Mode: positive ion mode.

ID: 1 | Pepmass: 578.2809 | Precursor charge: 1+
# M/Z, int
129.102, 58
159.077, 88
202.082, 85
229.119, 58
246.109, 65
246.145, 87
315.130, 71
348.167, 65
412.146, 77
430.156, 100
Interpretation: Low-mass fragments fit 159.077 C6H11N2O3+. Formula candidates: C27H40N5O9+, score 0.08. Retention 0.7 min.

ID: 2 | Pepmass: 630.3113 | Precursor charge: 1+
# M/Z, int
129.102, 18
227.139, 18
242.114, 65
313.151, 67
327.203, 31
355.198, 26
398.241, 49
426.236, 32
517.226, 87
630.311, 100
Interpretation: No confident match or formula. Retention 1.0 min.

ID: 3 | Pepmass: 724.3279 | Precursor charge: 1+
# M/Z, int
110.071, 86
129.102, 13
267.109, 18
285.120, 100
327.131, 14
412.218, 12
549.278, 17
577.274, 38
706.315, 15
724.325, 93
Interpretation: Low-mass fragments fit 110.071 C5H8N3+. Commonly read as 110.071 (histidine immonium), though other structures fit. Formula candidates: C36H44F2N7O7+, score 0.46; C33H45F3N7O8+, score 0.46. Retention 1.7 min.

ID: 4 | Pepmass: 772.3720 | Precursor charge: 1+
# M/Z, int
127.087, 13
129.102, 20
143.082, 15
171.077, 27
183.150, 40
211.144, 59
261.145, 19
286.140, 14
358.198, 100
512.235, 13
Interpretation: C33H54N7O14+; most likely C33H53N7O14 as [M+H]+. No structure assigned. This scan alone may not settle the call. Retention 2.4 min.

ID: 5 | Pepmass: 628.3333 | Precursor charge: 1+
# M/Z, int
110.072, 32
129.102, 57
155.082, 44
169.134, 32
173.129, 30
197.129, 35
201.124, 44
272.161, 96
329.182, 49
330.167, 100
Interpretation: Low-mass fragments fit 173.129 C8H17N2O2+, 169.134 C9H17N2O+, 155.082 C7H11N2O2+, 110.072 C5H8N3+. Commonly read as 110.072 (histidine immonium), though other structures fit. Retention 2.4 min.

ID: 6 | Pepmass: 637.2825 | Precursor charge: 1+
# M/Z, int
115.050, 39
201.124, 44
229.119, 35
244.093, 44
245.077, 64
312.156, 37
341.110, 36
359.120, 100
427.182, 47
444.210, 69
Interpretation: Ion formula probably C28H41N6O11+. Retention 3.1 min.

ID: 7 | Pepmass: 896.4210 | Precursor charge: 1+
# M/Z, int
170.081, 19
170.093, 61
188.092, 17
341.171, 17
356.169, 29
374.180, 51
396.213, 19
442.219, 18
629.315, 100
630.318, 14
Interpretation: Low-mass fragments fit 170.093 C7H12N3O2+, 170.081 C8H12NO3+. Retention 3.7 min.

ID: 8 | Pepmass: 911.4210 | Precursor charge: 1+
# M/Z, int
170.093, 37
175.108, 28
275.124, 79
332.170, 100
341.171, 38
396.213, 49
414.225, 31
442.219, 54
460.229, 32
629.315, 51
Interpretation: Low-mass fragments fit 170.093 C7H12N3O2+. Retention 3.7 min.

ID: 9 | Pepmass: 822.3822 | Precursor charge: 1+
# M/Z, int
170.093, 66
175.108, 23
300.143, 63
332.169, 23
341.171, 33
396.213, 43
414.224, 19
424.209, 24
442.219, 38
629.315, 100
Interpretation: Low-mass fragments fit 170.093 C7H12N3O2+. Retention 3.8 min.

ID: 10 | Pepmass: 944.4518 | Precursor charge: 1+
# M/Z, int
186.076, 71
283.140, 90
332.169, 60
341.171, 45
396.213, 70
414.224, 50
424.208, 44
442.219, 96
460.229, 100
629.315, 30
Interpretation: Unassigned. Retention 3.8 min.

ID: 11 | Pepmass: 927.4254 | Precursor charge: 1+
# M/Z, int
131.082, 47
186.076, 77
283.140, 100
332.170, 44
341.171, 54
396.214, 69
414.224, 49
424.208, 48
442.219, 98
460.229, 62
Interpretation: Low-mass fragments fit 131.082 C5H11N2O2+. Retention 3.8 min.

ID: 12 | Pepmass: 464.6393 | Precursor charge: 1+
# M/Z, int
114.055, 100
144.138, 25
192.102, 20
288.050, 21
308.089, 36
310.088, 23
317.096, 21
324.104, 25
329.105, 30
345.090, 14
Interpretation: Low-mass fragments fit 144.138 C8H18NO+, 114.055 C5H8NO2+. Retention 3.9 min.

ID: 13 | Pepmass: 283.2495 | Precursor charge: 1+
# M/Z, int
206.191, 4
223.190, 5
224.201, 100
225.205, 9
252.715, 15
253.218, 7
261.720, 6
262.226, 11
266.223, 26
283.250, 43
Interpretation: Neutral losses: NH3 to 266.223. Fragment formulas: 266.223 C15H28N3O+, 224.201 C14H26NO+. Ion formula probably C15H31N4O+. Retention 5.6 min.

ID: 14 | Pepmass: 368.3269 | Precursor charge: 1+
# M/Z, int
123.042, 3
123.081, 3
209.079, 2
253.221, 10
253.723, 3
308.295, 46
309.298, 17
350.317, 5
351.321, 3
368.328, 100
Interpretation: Neutral losses: H2O to 350.317. Low-mass fragments fit 123.081 C8H11O+. Retention 5.9 min.

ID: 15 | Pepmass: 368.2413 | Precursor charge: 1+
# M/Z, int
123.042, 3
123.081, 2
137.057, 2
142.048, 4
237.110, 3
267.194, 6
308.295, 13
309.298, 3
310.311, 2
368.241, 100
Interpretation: Ion formula probably C18H35NNaO5+. Retention 6.5 min.

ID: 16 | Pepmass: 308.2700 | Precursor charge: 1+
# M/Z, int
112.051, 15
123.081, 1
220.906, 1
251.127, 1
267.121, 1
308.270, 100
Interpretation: Fragment formulas: 123.081 C8H11O+, 112.051 C4H6N3O+. C18H34N3O+; most likely C18H33N3O as [M+H]+. No structure assigned. Retention 6.9 min.
Possible structures for C18H33N3O [M+H]+ (probability): 5-(6-methyltridecan-6-yloxy)pyrimidin-2-amine, CCCCCCCC(C)(CCCCC)Oc1cnc(N)nc1 (5%) | 5-(7-methyltridecan-7-yloxy)pyrimidin-2-amine, CCCCCCC(C)(CCCCCC)Oc1cnc(N)nc1 (5%) | 4-amino-1-(6-methyltridecan-6-yl)pyrimidin-2-one, CCCCCCCC(C)(CCCCC)n1ccc(N)nc1=O (5%) | not listed (85%)

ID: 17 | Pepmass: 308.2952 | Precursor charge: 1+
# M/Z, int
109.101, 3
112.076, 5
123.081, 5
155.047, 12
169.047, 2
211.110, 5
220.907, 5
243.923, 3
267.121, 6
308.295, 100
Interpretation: Ion formula probably C20H38NO+. This scan alone may not settle the call. Retention 7.2 min.

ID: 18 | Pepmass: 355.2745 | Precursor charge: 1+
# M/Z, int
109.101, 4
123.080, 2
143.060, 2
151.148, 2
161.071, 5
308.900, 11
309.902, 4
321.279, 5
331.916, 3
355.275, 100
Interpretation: Low-mass fragments fit 151.148 C11H19+, 143.060 C9H7N2+, 123.080 C8H11O+, 109.101 C8H13+. Retention 7.9 min.

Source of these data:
Organism or sample type: Paraburkholderia sp. GV073
MS platform: Q Exactive
Extract: methanol-water (1:1)
Material: culture supernatant
Medium: R2A
Strain: Paraburkholderia sp. GV073
Method: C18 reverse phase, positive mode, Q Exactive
Dataset: Populus trees 153 microbial isolates
